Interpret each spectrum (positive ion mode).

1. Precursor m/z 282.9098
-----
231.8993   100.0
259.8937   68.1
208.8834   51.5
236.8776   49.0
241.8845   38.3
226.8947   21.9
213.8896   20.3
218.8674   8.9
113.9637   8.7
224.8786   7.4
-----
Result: Reads as inorganic or metal-containing ion. (p = 0.80). Elutes at 324 s.

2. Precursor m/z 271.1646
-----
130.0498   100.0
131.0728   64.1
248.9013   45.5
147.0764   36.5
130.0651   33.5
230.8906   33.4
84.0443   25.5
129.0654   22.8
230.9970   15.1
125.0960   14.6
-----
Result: Ion C13H23N2O4+, likely [M+H]+ of C13H22N2O4; structure open. Class: Carboxylic acids and derivatives. (p = 0.88). Elutes at 277 s.
Assigned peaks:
  84.0443 C4H6NO+
  125.0960 C8H13O+
  129.0654 C5H9N2O2+
  130.0498 C5H8NO3+
  130.0651 C9H8N+
  131.0728 C9H9N+•
  147.0764 C5H11N2O3+

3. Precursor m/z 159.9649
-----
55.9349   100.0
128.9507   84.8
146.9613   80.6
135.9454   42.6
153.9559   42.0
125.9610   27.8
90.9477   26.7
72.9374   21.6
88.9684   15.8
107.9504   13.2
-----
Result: Reads as inorganic or metal-containing ion. (p = 0.80). Elutes at 283 s.

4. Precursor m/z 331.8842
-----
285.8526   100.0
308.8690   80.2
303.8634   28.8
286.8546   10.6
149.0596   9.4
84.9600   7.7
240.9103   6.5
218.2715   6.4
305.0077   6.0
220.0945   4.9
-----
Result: Reads as inorganic or metal-containing ion. (p = 0.80). Elutes at 269 s.

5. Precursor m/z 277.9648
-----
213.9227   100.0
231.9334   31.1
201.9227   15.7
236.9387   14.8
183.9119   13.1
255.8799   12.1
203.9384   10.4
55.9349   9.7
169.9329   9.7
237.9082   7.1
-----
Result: Reads as inorganic or metal-containing ion. (p = 0.80). Elutes at 282 s.

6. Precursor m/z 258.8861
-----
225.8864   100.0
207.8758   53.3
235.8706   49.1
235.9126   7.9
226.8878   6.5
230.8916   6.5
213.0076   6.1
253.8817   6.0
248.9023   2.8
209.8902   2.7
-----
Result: Reads as iron adduct ion (Fe2C4H5NO5+). (p = 0.76). Elutes at 302 s.

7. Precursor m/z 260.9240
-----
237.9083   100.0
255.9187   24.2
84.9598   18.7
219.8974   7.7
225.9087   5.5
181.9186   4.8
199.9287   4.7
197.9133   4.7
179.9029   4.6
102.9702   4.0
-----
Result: Reads as inorganic or metal-containing ion. (p = 0.80). Elutes at 286 s.

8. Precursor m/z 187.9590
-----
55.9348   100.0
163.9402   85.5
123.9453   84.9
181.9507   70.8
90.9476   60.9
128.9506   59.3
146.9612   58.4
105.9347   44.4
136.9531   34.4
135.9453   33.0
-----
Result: Reads as inorganic or metal-containing ion. (p = 0.80). Elutes at 322 s.

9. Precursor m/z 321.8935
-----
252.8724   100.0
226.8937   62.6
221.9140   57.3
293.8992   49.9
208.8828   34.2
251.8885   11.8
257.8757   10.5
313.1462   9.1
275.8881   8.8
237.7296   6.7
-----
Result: Reads as inorganic or metal-containing ion. (p = 0.80). Elutes at 322 s.

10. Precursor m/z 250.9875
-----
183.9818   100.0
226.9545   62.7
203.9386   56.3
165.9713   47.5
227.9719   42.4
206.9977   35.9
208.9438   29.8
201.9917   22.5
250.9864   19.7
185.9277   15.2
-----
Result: Reads as inorganic or metal-containing ion. (p = 0.80). Elutes at 299 s.

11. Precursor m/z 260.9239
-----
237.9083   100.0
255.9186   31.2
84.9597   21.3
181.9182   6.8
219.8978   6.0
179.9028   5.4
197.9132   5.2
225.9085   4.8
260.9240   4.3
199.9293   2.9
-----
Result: Reads as inorganic or metal-containing ion. (p = 0.80). Elutes at 332 s.

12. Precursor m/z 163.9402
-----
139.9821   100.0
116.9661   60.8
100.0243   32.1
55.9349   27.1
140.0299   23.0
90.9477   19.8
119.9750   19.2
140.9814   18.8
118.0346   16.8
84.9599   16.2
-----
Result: Reads as inorganic or metal-containing ion. (p = 0.80). Elutes at 280 s.

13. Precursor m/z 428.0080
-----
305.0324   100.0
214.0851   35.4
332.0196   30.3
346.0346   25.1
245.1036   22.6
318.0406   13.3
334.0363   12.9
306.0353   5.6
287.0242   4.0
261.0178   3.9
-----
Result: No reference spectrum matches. Tentative formulas, best first: C14H15NNaO9S2+ 0.35. Elutes at 303 s.

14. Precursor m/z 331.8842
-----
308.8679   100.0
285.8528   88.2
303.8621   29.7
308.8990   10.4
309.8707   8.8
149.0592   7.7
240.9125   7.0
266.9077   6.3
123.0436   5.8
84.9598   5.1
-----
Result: Reads as inorganic or metal-containing ion. (p = 0.80). Elutes at 308 s.

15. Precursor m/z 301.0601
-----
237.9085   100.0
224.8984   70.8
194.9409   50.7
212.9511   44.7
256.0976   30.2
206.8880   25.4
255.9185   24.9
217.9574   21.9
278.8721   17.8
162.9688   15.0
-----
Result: Reads as inorganic or metal-containing ion. (p = 0.80). Elutes at 294 s.

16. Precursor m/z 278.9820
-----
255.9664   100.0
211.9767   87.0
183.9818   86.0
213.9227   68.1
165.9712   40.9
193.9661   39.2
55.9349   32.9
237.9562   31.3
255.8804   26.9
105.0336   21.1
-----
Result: Reads as inorganic or metal-containing ion. (p = 0.80). Elutes at 300 s.

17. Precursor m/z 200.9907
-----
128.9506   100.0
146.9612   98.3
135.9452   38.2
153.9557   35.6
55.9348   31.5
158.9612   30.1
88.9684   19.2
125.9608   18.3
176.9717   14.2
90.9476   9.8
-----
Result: Reads as inorganic or metal-containing ion. (p = 0.80). Elutes at 324 s.

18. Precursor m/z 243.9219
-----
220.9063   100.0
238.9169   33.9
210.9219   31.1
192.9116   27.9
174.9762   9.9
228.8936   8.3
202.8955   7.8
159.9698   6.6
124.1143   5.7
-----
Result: Reads as inorganic or metal-containing ion. (p = 0.80). Elutes at 317 s.

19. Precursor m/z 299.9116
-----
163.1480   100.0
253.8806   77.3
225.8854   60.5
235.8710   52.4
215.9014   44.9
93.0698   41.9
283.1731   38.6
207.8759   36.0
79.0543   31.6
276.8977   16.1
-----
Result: Reads as inorganic or metal-containing ion. A better scan would help confirm this. (p = 0.67). Elutes at 321 s.

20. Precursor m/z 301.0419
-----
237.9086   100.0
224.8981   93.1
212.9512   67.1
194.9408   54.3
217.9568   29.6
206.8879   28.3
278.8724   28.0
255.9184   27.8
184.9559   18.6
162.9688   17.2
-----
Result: Reads as inorganic or metal-containing ion. (p = 0.80). Elutes at 293 s.

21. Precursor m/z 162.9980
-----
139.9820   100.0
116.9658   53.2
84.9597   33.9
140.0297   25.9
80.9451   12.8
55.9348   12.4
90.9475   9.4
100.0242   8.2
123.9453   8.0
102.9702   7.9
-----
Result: Reads as inorganic or metal-containing ion. (p = 0.80). Elutes at 316 s.

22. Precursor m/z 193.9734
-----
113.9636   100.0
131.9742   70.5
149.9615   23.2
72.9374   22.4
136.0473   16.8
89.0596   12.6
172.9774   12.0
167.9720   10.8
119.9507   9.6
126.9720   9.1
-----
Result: Reads as inorganic or metal-containing ion. (p = 0.80). Elutes at 323 s.

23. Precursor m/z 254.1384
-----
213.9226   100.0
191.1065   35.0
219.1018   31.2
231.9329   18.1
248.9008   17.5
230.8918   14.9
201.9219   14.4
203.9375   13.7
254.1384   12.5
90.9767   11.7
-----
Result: The ion is C13H20NO4+. A better scan would help confirm this. Some main peaks are unassigned, so the spectrum may be mixed. Elutes at 313 s.

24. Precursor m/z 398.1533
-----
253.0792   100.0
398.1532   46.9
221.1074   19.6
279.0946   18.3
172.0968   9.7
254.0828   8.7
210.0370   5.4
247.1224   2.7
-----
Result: [M+H]+ of C21H23N3O3S, probably O=C(O)COCCN1CCN(C2=Nc3ccccc3Sc3ccccc32)CC1. (p = 0.75). Elutes at 269 s.
Possible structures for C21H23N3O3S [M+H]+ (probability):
  75% O=C(O)COCCN1CCN(C2=Nc3ccccc3Sc3ccccc32)CC1
  25% none of these
Assigned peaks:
  172.0968 C8H14NO3+
  210.0370 C13H8NS+ (piece *C1=Nc2ccccc2Sc2ccccc21)
  221.1074 C15H13N2+
  253.0792 C15H13N2S+
  279.0946 C17H15N2S+
  398.1532 precursor

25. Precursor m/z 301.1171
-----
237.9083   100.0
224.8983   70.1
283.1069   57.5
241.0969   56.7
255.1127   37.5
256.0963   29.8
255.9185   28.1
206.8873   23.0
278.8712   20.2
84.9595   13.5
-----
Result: Ion formula probably C16H17N2O4+. This ion alone may not settle the call. Some main peaks are unassigned, so the spectrum may be mixed. Elutes at 272 s.

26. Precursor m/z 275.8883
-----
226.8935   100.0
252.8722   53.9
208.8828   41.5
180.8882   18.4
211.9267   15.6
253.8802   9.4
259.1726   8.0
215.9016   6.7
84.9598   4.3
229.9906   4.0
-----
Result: Reads as inorganic or metal-containing ion. (p = 0.80). Elutes at 320 s.

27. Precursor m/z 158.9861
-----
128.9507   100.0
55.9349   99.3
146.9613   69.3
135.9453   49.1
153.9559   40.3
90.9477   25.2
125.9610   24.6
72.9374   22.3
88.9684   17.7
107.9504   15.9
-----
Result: Reads as inorganic or metal-containing ion. (p = 0.80). Elutes at 292 s.

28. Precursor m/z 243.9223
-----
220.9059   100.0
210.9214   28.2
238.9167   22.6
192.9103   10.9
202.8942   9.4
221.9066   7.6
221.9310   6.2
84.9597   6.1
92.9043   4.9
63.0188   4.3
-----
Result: Reads as inorganic or metal-containing ion. (p = 0.80). Elutes at 285 s.

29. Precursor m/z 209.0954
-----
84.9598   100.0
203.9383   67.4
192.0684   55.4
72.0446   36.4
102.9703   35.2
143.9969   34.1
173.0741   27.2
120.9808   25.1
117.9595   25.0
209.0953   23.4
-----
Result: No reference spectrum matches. No confident formula. Mass differences fit NH3 to 192.0684, 2 H2O to 173.0741. Elutes at 275 s.

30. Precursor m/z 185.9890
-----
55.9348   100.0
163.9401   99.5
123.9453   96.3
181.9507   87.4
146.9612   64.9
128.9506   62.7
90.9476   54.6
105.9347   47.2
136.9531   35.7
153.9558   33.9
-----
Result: Reads as inorganic or metal-containing ion. (p = 0.80). Elutes at 321 s.

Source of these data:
Sample origin: Homo sapiens
Instrument: Q Exactive
Study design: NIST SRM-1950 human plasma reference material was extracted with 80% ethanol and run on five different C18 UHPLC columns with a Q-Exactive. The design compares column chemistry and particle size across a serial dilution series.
Sample: dose: dilution factor 5; material: serum (NIST SRM 1950); method: Luna 1.6 um C18 PS; extract: 80% ethanol
Title: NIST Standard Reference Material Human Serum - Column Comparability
